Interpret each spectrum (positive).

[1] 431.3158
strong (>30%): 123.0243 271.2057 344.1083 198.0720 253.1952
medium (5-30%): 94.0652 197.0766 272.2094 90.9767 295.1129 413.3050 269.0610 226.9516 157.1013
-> Ion C27H43O4+, likely [M+H]+ of C27H42O4; structure open. RT 5.5 min.

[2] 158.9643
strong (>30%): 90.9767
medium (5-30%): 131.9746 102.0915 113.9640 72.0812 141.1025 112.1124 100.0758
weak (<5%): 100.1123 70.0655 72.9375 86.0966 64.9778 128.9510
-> Likely inorganic or metal-containing ion. A better scan would help confirm this. RT 5.6 min.

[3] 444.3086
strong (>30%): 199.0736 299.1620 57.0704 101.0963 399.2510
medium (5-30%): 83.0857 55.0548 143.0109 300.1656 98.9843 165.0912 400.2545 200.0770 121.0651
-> Ion C20H47NO7P+, likely [M+NH4]+ of C20H43O7P; structure open. RT 5.6 min.
Fragment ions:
- 55.0548: C4H7+
- 57.0704: C4H9+
- 83.0857: C6H11+
- 98.9843: H4O4P+
- 101.0963: C6H13O+
- 121.0651: C8H9O+
- 143.0109: C2H8O5P+
- 165.0912: C10H13O2+
- 199.0736: C6H16O5P+
- 299.1620: C12H28O6P+ (loss of C8H19NO)
- 399.2510: C18H40O7P+ (loss of C2H7N)

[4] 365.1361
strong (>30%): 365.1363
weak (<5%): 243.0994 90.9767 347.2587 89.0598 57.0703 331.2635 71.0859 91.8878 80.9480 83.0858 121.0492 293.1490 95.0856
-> Tentatively Di(propylene glycol) dibenzoate, CC(COCC(C)OC(=O)c1ccccc1)OC(=O)c1ccccc1 or a related isomer (C20H22O5, [M+Na]+). Another ion of the same compound would help confirm this. RT 5.6 min.
Fragment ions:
- 57.0703: C4H9+
- 71.0859: C5H11+
- 83.0858: C6H11+
- 95.0856: C7H11+
- 121.0492: C4H9O4+
- 243.0994: C13H16NaO3+ (loss of C7H6O2)
- 365.1363: C20H22NaO5+ (precursor)

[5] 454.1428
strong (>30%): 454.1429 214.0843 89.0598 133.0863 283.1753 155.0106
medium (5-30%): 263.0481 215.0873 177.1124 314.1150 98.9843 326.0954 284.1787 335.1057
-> Small ions: 133.0863 C6H13O3+, 89.0598 C4H9O2+. Possible markers: 133.0863 (polyethylene glycol unit), 89.0598 (polyethylene glycol unit). RT 5.6 min.

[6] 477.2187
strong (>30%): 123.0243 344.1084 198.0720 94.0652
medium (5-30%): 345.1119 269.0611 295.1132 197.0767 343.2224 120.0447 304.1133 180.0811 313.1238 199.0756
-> Small ions: 94.0652 C6H8N+. RT 5.6 min.

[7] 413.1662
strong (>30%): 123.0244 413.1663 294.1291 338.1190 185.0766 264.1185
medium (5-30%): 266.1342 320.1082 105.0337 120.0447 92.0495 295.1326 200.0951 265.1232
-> Ranked ion formulas (unconfirmed): C26H22FN2O2+ 0.09. Small ions: 92.0495 C6H6N+. RT 5.6 min.

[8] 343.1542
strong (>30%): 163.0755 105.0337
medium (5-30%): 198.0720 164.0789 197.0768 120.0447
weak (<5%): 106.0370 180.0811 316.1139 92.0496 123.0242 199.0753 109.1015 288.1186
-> Ion C20H23O5+, likely [M+H]+ of C20H22O5; structure open. A better scan would help confirm this. RT 5.6 min.
Fragment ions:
- 105.0337: C7H5O+
- 163.0755: C10H11O2+ (loss of C10H12O3)
Structure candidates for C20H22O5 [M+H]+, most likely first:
- Di(propylene glycol) dibenzoate, CC(COCC(C)OC(=O)c1ccccc1)OC(=O)c1ccccc1 (0.25)
- 2-(2-benzoyloxypropoxy)propyl benzoate, CC(COC(=O)c1ccccc1)OCC(C)OC(=O)c1ccccc1 (0.17)
- 3-(3-benzoyloxypropoxy)propyl benzoate, O=C(OCCCOCCCOC(=O)c1ccccc1)c1ccccc1 (0.07)
- none of these (0.51)

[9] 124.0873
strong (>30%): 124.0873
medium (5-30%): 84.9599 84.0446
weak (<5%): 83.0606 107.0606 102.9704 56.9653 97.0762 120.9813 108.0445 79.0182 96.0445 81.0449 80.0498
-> Best ion formula, uncertain: C6H10N3+. The call may need more than this one scan. RT 5.6 min.

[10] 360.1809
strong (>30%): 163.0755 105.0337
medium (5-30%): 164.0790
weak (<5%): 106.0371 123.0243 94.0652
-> [M+NH4]+ of C20H22O5; best candidate, uncertain: Di(propylene glycol) dibenzoate, CC(COCC(C)OC(=O)c1ccccc1)OC(=O)c1ccccc1. Class: Benzene and substituted derivatives. RT 5.6 min.
Fragment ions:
- 105.0337: C7H5O+
- 163.0755: C10H11O2+ (loss of C10H15NO3)
Structure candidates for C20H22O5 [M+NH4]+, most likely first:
- Di(propylene glycol) dibenzoate, CC(COCC(C)OC(=O)c1ccccc1)OC(=O)c1ccccc1 (0.63)
- 2-(2-benzoyloxypropoxy)propyl benzoate, CC(COC(=O)c1ccccc1)OCC(C)OC(=O)c1ccccc1 (0.14)
- 2-(1-benzoyloxypropan-2-yloxy)propyl benzoate, CC(COC(=O)c1ccccc1)OC(C)COC(=O)c1ccccc1 (0.06)
- 3-(3-benzoyloxypropoxy)propyl benzoate, O=C(OCCCOCCCOC(=O)c1ccccc1)c1ccccc1 (0.04)
- none of these (0.13)

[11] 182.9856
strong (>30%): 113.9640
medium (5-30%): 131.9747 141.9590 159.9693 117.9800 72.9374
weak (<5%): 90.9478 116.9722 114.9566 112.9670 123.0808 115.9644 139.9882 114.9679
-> Likely inorganic or metal-containing ion. RT 5.6 min.

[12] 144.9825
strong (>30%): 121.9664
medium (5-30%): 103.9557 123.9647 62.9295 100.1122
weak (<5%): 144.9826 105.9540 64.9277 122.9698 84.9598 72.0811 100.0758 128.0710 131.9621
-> Likely inorganic or metal-containing ion. RT 5.7 min.

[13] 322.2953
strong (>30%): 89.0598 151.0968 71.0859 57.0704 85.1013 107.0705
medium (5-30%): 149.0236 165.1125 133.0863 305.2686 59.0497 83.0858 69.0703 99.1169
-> Tentatively 2-[2-(2-undecoxyethoxy)ethoxy]ethanol, CCCCCCCCCCCOCCOCCOCCO or a related isomer (C17H36O4, [M+NH4]+). Class: Organooxygen compounds. RT 5.7 min.
Fragment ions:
- 57.0704: C4H9+
- 59.0497: C3H7O+
- 69.0703: C5H9+
- 71.0859: C5H11+
- 83.0858: C6H11+
- 85.1013: C6H13+
- 99.1169: C7H15+
- 107.0705: C4H11O3+
- 151.0968: C6H15O4+ (loss of C11H25N)
- 165.1125: C7H17O4+ (loss of C10H23N)
- 305.2686: C17H37O4+ (loss of NH3)
Structure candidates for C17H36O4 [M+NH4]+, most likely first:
- 2-[2-(2-undecoxyethoxy)ethoxy]ethanol, CCCCCCCCCCCOCCOCCOCCO (0.70)
- none of these (0.30)

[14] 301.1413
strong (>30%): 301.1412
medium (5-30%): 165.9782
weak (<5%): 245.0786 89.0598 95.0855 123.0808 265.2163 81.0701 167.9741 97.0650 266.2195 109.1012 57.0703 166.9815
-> Best ion formula, uncertain: C16H22NaO4+. A better scan would help confirm this. RT 5.8 min.

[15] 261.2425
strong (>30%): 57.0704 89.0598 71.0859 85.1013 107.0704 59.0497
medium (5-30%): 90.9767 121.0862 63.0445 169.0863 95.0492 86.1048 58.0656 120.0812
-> Likely 2-(2-undecoxyethoxy)ethanol, CCCCCCCCCCCOCCOCCO or a close isomer (C15H32O3, [M+H]+). Class: Organooxygen compounds. RT 5.8 min.
Fragment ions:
- 57.0704: C4H9+
- 59.0497: C3H7O+
- 63.0445: C2H7O2+ (loss of C13H26O)
- 71.0859: C5H11+ (loss of C10H22O3)
- 85.1013: C6H13+ (loss of C9H20O3)
- 107.0704: C4H11O3+ (loss of C11H22)
- 121.0862: C5H13O3+ (loss of C10H20)
Structure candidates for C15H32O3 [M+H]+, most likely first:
- 2-(2-undecoxyethoxy)ethanol, CCCCCCCCCCCOCCOCCO (0.71)
- none of these (0.29)

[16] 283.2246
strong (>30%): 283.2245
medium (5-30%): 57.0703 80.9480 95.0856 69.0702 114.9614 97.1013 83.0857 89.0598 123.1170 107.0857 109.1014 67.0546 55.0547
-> Likely inorganic or metal-containing ion. A better scan would help confirm this. RT 5.8 min.

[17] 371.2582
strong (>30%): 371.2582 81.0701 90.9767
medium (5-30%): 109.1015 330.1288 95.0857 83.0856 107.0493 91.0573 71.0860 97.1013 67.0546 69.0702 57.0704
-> Best ion formula, uncertain: C24H35O3+. RT 5.8 min.
Fragment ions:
- 57.0704: C4H9+
- 67.0546: C5H7+
- 69.0702: C5H9+
- 71.0860: C5H11+
- 81.0701: C6H9+
- 83.0856: C6H11+
- 95.0857: C7H11+
- 97.1013: C7H13+
- 107.0493: C7H7O+
- 109.1015: C8H13+
- 371.2582: C24H35O3+ (precursor)

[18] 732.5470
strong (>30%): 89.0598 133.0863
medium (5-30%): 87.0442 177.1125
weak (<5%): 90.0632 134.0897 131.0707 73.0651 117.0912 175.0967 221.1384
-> Tentatively CCCCCCCCCCCCOCCOCCOCCOCCOCCOCCOCCOCCOCCOCCOCCOCCO or a related isomer (C36H74O13, [M+NH4]+). Class: Organooxygen compounds. RT 5.8 min.
Fragment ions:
- 87.0442: C4H7O2+
- 89.0598: C4H9O2+
- 133.0863: C6H13O3+
- 177.1125: C8H17O4+
Structure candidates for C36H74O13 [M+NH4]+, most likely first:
- CCCCCCCCCCCCOCCOCCOCCOCCOCCOCCOCCOCCOCCOCCOCCOCCO (0.53)
- none of these (0.47)

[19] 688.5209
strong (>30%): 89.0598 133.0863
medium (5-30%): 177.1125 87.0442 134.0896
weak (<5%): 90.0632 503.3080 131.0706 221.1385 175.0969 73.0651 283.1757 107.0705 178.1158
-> Ion C34H74NO12+, likely [M+NH4]+ of C34H70O12; structure open. Class: Organooxygen compounds. RT 5.8 min.
Fragment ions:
- 87.0442: C4H7O2+
- 89.0598: C4H9O2+
- 133.0863: C6H13O3+
- 177.1125: C8H17O4+
Structure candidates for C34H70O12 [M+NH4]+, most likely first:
- CCCCCCCCCCCCOCCOCCOCCOCCOCCOCCOCCOCCOCCOCCOCCO (0.36)
- CCCCCCCCCCC(C)OCCOCCOCCOCCOCCOCCOCCOCCOCCOCCOCCO (in silico) (0.04)
- none of these (0.60)

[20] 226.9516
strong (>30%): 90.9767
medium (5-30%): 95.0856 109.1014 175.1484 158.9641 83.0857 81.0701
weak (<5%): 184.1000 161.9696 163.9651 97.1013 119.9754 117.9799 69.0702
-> Probably not a sample metabolite as such: salt cluster ion, C3HO4F3Na3+. RT 5.8 min.

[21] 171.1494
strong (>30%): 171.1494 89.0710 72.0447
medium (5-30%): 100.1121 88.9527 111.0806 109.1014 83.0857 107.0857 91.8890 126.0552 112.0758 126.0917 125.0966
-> Ion C9H19N2O+, likely [M+H]+ of C9H18N2O; structure open. RT 5.9 min.
Fragment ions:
- 72.0447: C3H6NO+ (loss of C6H13N)
- 83.0857: C6H11+ (loss of C3H8N2O)
- 89.0710: C3H9N2O+ (loss of C6H10)
- 100.1121: C6H14N+ (loss of C3H5NO)
- 107.0857: C8H11+ (loss of CH8N2O)
- 109.1014: C8H13+ (loss of CH6N2O)
- 111.0806: C7H11O+ (loss of C2H8N2)
- 112.0758: C6H10NO+ (loss of C3H9N)
- 125.0966: C8H13O+ (loss of CH6N2)
- 126.0917: C7H12NO+ (loss of C2H7N)
- 171.1494: C9H19N2O+ (precursor)
Structure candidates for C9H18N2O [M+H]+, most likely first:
- 3-Cyclohexyl-1,1-dimethylurea, CN(C)C(=O)NC1CCCCC1 (0.16)
- none of these (0.84)

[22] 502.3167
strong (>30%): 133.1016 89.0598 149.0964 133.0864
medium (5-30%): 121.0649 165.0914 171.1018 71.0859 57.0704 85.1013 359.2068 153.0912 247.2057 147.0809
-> Best ion formula, uncertain: C29H44NO6+. RT 5.9 min.
Fragment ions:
- 57.0704: C4H9+
- 71.0859: C5H11+
- 85.1013: C6H13+
- 121.0649: C8H9O+
- 133.1016: C10H13+
- 147.0809: C10H11O+
- 149.0964: C10H13O+
- 153.0912: C9H13O2+
- 165.0914: C10H13O2+
- 171.1018: C9H15O3+
- 247.2057: C17H27O+

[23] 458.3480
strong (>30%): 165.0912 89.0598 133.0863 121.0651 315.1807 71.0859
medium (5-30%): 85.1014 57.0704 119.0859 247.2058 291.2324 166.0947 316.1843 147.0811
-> Tentatively CCCCCCCCCc1ccc(OCCOCCOCCOCCOCCO)cc1 or a related isomer (C25H44O6, [M+NH4]+). RT 5.9 min.
Fragment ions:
- 57.0704: C4H9+
- 71.0859: C5H11+
- 85.1014: C6H13+
- 119.0859: C9H11+
- 121.0651: C8H9O+
- 147.0811: C10H11O+
- 165.0912: C10H13O2+
- 247.2058: C17H27O+
- 315.1807: C16H27O6+ (loss of C9H21N)
Structure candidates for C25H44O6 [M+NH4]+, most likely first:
- CCCCCCC(C)(C)c1ccc(OCCOCCOCCOCCOCCO)cc1 (0.27)
- CCCCCCCCCc1ccc(OCCOCCOCCOCCOCCO)cc1 (0.25)
- none of these (0.48)

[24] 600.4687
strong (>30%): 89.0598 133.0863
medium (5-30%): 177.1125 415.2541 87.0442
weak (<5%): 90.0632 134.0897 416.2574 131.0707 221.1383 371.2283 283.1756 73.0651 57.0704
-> Likely Polidocanol, CCCCCCCCCCCCOCCOCCOCCOCCOCCOCCOCCOCCOCCO or a close isomer (C30H62O10, [M+NH4]+). Class: Organooxygen compounds. RT 5.9 min.
Fragment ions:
- 87.0442: C4H7O2+
- 89.0598: C4H9O2+
- 133.0863: C6H13O3+
- 177.1125: C8H17O4+
- 415.2541: C18H39O10+ (loss of C12H27N)
Structure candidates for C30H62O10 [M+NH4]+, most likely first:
- Polidocanol, CCCCCCCCCCCCOCCOCCOCCOCCOCCOCCOCCOCCOCCO (0.86)
- none of these (0.14)

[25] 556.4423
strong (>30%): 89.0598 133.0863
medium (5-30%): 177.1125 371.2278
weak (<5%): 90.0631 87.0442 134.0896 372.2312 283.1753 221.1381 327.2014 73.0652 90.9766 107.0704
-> Likely Octaethylene glycol monododecyl ether, CCCCCCCCCCCCOCCOCCOCCOCCOCCOCCOCCOCCO or a close isomer (C28H58O9, [M+NH4]+). Class: Organooxygen compounds. RT 5.9 min.
Fragment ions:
- 87.0442: C4H7O2+
- 89.0598: C4H9O2+
- 133.0863: C6H13O3+
- 177.1125: C8H17O4+
- 371.2278: C16H35O9+ (loss of C12H27N)
Structure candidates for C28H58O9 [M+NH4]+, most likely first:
- Octaethylene glycol monododecyl ether, CCCCCCCCCCCCOCCOCCOCCOCCOCCOCCOCCOCCO (0.74)
- none of these (0.26)

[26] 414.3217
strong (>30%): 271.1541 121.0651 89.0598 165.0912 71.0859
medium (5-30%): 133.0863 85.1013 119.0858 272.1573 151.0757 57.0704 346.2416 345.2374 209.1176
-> Tentatively nonoxynol 4, CCCCCCCCCc1ccc(OCCOCCOCCOCCO)cc1 or a related isomer (C23H40O5, [M+NH4]+). RT 5.9 min.
Fragment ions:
- 57.0704: C4H9+
- 71.0859: C5H11+
- 85.1013: C6H13+
- 119.0858: C9H11+
- 121.0651: C8H9O+
- 151.0757: C9H11O2+
- 165.0912: C10H13O2+
- 209.1176: C12H17O3+
- 271.1541: C14H23O5+ (loss of C9H21N)
Structure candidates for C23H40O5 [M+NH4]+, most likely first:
- CCCCCCC(C)(C)c1ccc(OCCOCCOCCOCCO)cc1 (0.30)
- nonoxynol 4, CCCCCCCCCc1ccc(OCCOCCOCCOCCO)cc1 (0.19)
- none of these (0.51)

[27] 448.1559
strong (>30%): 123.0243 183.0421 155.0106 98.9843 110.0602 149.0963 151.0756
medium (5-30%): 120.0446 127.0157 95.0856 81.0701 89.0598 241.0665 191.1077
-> Small ions: 151.0756 C9H11O2+, 149.0963 C10H13O+, 110.0602 C6H8NO+, 95.0856 C7H11+, 89.0598 C4H9O2+, 81.0701 C6H9+. Possible markers: 89.0598 (polyethylene glycol unit). RT 5.9 min.

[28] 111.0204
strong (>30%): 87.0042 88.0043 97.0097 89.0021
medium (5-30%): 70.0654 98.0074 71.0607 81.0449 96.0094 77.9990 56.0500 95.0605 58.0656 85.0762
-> No annotation. RT 5.9 min.

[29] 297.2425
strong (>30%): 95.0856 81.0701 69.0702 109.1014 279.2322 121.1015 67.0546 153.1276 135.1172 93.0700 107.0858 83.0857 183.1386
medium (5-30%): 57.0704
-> A weak lead: FA 18:1;O2, C18H34O4, [M+H-H2O]+. RT 5.9 min.
Fragment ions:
- 57.0704: C4H9+
- 67.0546: C5H7+
- 69.0702: C5H9+
- 81.0701: C6H9+
- 83.0857: C6H11+
- 93.0700: C7H9+
- 95.0856: C7H11+
- 107.0858: C8H11+ (loss of C10H22O3)
- 109.1014: C8H13+ (loss of C10H20O3)
- 121.1015: C9H13+ (loss of C9H20O3)
- 135.1172: C10H15+ (loss of C8H18O3)
- 153.1276: C10H17O+ (loss of C8H16O2)
- 183.1386: C11H19O2+ (loss of C7H14O)
- 279.2322: C18H31O2+ (loss of H2O)
